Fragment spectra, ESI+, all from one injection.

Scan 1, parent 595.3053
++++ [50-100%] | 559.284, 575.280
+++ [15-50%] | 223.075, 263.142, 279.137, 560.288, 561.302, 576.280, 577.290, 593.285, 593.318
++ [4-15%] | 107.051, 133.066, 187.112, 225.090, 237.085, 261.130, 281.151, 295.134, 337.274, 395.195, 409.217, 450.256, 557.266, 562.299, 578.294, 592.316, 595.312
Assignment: Best ion formula, uncertain: C38H43O6+. A better scan would help confirm this. Retention time: 5.5 min.

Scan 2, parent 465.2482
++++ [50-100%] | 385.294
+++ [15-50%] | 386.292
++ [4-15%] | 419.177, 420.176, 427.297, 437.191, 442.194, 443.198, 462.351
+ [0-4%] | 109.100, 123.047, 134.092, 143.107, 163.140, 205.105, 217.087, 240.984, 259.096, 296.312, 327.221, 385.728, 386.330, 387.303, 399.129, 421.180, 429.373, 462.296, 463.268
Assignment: Best ion formula, uncertain: C20H42NaO8S+. A better scan would help confirm this. Retention time: 5.5 min.

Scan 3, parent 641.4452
++++ [50-100%] | 101.060 [C5H9O2+]
+++ [15-50%] | 217.144, 478.377
++ [4-15%] | 117.091 [C6H13O2+], 125.096 [C8H13O+], 159.104, 163.161, 173.125, 211.128, 227.140, 239.163 [C14H23O3+], 259.168 [C17H23O2+], 261.165, 267.160, 279.172, 312.224, 333.248, 343.156, 351.192, 399.237, 433.301, 435.325, 441.240, 447.136, 454.152, 479.381, 622.424, 639.339
Assignment: The ion is C32H65O12+. A better scan would help confirm this. Retention time: 5.6 min.

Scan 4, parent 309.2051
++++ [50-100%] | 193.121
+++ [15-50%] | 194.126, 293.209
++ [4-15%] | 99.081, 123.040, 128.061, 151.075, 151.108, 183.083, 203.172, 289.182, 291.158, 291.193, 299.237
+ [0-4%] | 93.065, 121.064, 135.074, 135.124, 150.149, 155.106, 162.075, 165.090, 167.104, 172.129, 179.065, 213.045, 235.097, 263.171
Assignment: The ion is C18H29O4+. A better scan would help confirm this. Retention time: 5.6 min.

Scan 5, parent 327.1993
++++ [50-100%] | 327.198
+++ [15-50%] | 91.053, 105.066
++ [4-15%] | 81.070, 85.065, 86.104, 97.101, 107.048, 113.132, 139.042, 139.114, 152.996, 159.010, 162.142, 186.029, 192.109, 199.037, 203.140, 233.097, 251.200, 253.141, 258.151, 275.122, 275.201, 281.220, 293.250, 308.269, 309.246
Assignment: Best ion formula, uncertain: C18H31O3S+. A better scan would help confirm this. Retention time: 5.6 min.

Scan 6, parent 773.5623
++++ [50-100%] | 117.090 [C6H13O2+], 175.132 [C9H19O3+]
+++ [15-50%] | 233.176, 291.216 [C15H31O5+], 349.259, 773.560 [C39H81O14+ precursor]
++ [4-15%] | 99.080 [C6H11O+], 115.075 [C6H11O2+], 176.134, 234.178, 292.222, 293.215, 350.267, 407.301 [C21H43O7+], 423.267, 425.320 [C32H41+], 437.192, 465.343 [C24H49O8+], 727.356
+ [0-4%] | 231.157, 401.186, 419.180, 419.656, 466.343, 483.350, 581.391, 769.506, 771.429
Assignment: Tentatively CC(O)COC(C)COC(C)COC(C)COC(C)COC(C)COC(C)COC(C)COC(C)COC(C)COC(C)COC(C)COC(C)CO (C39H80O14, [M+H]+). Class: Organooxygen compounds. Retention time: 5.7 min.
Candidates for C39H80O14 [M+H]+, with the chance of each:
- CC(O)COC(C)COC(C)COC(C)COC(C)COC(C)COC(C)COC(C)COC(C)COC(C)COC(C)COC(C)COC(C)CO 0.68
- not listed 0.32

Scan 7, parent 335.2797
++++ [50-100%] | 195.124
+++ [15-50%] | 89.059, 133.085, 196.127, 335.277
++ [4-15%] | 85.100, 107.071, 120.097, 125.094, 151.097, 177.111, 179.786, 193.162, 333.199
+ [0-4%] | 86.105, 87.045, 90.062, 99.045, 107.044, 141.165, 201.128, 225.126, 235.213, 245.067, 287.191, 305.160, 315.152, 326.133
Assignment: Best ion formula, uncertain: C18H39O5+. A better scan would help confirm this. Retention time: 5.7 min.

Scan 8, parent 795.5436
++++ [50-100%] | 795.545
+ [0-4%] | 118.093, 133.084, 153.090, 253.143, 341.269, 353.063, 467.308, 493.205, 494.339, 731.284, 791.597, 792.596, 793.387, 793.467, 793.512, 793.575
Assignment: Best ion formula, uncertain: C39H80NaO14+. This ion alone may not settle the call. Retention time: 5.7 min.

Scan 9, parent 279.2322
++++ [50-100%] | 279.232 [C18H31O2+ precursor]
+++ [15-50%] | 81.070 [C6H9+], 95.085 [C7H11+], 123.116 [C9H15+], 137.133
++ [4-15%] | 93.069 [C7H9+], 96.089, 109.100 [C8H13+], 121.102 [C9H13+], 147.116 [C11H15+], 151.149 [C11H19+], 173.131, 181.124, 195.135, 209.153 [C13H21O2+ (C5H10 lost)], 223.169 [C14H23O2+ (C4H8 lost)], 261.226
+ [0-4%] | 79.055, 107.086 [C8H11+], 110.102, 131.086 [C10H11+], 135.118, 149.132 [C11H17+], 161.133 [C12H17+], 163.147 [C12H19+], 167.103, 187.143, 191.148
Assignment: Likely the lipid FA 18:3 (C18H30O2, [M+H]+). Retention time: 5.7 min.

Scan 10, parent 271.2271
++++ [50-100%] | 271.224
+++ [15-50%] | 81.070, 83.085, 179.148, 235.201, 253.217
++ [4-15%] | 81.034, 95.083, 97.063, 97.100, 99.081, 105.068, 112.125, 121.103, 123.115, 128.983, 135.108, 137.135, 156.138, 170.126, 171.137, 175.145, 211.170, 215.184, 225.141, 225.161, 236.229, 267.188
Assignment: Neutral losses: H2O to 253.217. By mass alone: 171.137 C10H19O2+, 97.100 C7H13+, 83.085 C6H11+, 81.070 C6H9+. Retention time: 5.8 min.

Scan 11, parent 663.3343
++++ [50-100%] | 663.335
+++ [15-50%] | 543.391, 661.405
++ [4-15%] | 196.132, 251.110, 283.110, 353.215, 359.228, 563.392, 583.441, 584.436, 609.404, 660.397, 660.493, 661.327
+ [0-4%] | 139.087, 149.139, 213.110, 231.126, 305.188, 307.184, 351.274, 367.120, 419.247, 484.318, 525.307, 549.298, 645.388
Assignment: By mass alone: 149.139 C5H17N4O+, 139.087 C7H11N2O+. Retention time: 5.8 min.

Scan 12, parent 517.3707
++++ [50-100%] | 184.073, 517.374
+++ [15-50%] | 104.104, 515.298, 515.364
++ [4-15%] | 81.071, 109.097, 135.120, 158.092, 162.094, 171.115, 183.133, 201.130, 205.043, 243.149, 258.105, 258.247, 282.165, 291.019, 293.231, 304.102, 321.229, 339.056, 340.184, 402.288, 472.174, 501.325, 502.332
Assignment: By mass alone: 158.092 C6H12N3O2+. Retention time: 5.8 min.

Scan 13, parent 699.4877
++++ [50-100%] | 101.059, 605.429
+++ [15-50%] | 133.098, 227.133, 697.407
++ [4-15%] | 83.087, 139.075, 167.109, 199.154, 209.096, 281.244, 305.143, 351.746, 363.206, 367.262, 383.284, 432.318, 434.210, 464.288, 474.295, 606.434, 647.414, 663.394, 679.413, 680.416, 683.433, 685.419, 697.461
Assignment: Best ion formula, uncertain: C35H71O13+. A better scan would help confirm this. Retention time: 5.8 min.

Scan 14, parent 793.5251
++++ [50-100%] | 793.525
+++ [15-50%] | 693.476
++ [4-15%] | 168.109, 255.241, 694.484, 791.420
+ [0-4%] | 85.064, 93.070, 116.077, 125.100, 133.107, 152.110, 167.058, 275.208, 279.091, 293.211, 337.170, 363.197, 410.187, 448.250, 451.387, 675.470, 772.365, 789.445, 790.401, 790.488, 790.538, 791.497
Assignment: By mass alone: 93.070 C7H9+, 85.064 C5H9O+. Retention time: 5.8 min.

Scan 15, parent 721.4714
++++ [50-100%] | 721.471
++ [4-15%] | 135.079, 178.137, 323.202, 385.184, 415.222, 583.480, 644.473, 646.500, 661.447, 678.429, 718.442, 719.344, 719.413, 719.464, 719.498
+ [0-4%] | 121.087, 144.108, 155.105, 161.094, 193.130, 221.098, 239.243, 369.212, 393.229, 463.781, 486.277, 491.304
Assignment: Best ion formula, uncertain: C35H70NaO13+. This ion alone may not settle the call. Retention time: 5.8 min.

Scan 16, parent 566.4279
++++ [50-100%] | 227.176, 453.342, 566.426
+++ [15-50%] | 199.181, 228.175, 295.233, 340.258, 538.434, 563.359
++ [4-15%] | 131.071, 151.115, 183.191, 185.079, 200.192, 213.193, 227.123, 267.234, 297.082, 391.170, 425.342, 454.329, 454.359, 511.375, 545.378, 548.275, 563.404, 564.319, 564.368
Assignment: Best ion formula, uncertain: C30H56N5O5+. Retention time: 5.8 min.

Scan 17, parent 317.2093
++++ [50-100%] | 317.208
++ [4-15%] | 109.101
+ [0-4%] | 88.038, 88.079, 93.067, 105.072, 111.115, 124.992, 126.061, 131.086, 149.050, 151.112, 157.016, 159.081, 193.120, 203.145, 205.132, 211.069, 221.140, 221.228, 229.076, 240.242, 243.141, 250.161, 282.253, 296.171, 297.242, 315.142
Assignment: Best ion formula, uncertain: C18H30NaO3+. A better scan would help confirm this. Retention time: 5.8 min.

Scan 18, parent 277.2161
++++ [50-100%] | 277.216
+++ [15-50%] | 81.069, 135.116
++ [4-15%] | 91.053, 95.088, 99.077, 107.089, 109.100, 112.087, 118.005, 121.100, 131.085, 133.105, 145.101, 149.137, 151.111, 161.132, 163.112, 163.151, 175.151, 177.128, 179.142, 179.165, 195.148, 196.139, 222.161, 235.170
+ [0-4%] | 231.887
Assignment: The ion is C18H29O2+. Retention time: 5.9 min.

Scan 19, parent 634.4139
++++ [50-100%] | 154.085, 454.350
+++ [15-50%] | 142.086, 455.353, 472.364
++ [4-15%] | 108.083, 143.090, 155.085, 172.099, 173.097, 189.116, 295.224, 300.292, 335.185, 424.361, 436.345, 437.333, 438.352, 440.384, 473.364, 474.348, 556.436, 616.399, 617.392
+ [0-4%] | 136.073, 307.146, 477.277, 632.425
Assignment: Neutral losses: C6H12O6 to 454.350. By mass alone: 155.085 C12H11+, 142.086 C7H12NO2+. Retention time: 5.9 min.
